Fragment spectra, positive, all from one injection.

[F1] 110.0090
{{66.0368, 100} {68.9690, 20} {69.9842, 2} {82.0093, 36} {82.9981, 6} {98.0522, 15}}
Likely inorganic or metal-containing ion. This scan alone may not settle the call. Estimated probability 0.77. Eluted at 5.0 min. Collision energy 35.

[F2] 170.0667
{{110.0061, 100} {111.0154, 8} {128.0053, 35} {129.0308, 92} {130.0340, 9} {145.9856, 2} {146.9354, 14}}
Probably not a sample metabolite as such: magnesium adduct ion, MgC7H11N2Na+. This scan alone may not settle the call. Estimated probability 0.72. Eluted at 5.0 min. Collision energy 35.

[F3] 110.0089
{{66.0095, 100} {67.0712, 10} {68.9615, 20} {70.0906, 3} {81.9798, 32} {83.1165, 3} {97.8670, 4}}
Likely inorganic or metal-containing ion. This scan alone may not settle the call. Estimated probability 0.78. Eluted at 5.1 min. Collision energy 35.

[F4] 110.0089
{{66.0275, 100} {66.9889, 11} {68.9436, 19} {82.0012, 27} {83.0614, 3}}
Likely inorganic or metal-containing ion. This scan alone may not settle the call. Estimated probability 0.78. Eluted at 5.0 min. Collision energy 35.

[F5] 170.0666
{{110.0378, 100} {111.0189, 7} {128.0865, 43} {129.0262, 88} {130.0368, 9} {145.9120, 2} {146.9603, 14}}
Probably not a sample metabolite as such: magnesium adduct ion, MgC7H11N2Na+. This scan alone may not settle the call. Estimated probability 0.72. Eluted at 5.0 min. Collision energy 35.

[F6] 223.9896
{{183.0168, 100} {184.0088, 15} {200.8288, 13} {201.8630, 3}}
Likely inorganic or metal-containing ion. This scan alone may not settle the call. Estimated probability 0.78. Eluted at 5.0 min. Collision energy 35.

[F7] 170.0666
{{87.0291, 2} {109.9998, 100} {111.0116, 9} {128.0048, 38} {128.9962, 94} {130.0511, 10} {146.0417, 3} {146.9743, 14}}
Probably not a sample metabolite as such: magnesium adduct ion, MgC7H11N2Na+. This scan alone may not settle the call. Estimated probability 0.72. Eluted at 5.1 min. Collision energy 35.

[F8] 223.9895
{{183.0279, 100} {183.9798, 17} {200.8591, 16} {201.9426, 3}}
Likely inorganic or metal-containing ion. This scan alone may not settle the call. Estimated probability 0.78. Eluted at 5.1 min. Collision energy 35.

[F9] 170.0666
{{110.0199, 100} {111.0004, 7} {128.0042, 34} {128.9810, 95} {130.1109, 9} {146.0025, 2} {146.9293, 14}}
Probably not a sample metabolite as such: magnesium adduct ion, MgC7H11N2Na+. This scan alone may not settle the call. Estimated probability 0.72. Eluted at 5.0 min. Collision energy 35.

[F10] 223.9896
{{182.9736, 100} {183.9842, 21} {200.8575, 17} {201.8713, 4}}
Likely inorganic or metal-containing ion. Estimated probability 0.80. Eluted at 4.9 min. Collision energy 35.

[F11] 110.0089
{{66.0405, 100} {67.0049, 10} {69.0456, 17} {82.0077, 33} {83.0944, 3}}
Likely inorganic or metal-containing ion. This scan alone may not settle the call. Estimated probability 0.76. Eluted at 5.1 min. Collision energy 35.

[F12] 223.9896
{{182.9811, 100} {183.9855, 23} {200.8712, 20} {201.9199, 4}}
Likely inorganic or metal-containing ion. Estimated probability 0.65. Eluted at 5.0 min. Collision energy 35.

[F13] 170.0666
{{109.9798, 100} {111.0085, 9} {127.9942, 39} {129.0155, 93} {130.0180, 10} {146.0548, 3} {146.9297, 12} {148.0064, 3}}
Probably not a sample metabolite as such: magnesium adduct ion, MgC7H11N2Na+. This scan alone may not settle the call. Estimated probability 0.72. Eluted at 5.1 min. Collision energy 35.

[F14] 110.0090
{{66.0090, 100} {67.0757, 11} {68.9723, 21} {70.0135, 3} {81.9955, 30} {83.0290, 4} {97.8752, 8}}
Likely inorganic or metal-containing ion. This scan alone may not settle the call. Estimated probability 0.78. Eluted at 5.0 min. Collision energy 35.

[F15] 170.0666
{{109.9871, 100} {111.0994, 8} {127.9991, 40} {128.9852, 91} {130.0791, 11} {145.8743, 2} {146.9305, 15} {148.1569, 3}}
Probably not a sample metabolite as such: magnesium adduct ion, MgC7H11N2Na+. This scan alone may not settle the call. Estimated probability 0.72. Eluted at 5.1 min. Collision energy 35.

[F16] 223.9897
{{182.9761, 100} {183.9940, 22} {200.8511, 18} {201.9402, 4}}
Likely inorganic or metal-containing ion. Estimated probability 0.65. Eluted at 5.0 min. Collision energy 35.

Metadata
Listed for the study as a whole: Jatropha curcas, blank sample
Mass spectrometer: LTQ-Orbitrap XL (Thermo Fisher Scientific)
Sample metadata: dev stage: stage 1 (female flower-buds); organism: Jatropha curcas; isolate: KDRI2022_SE15_JC0001
Study: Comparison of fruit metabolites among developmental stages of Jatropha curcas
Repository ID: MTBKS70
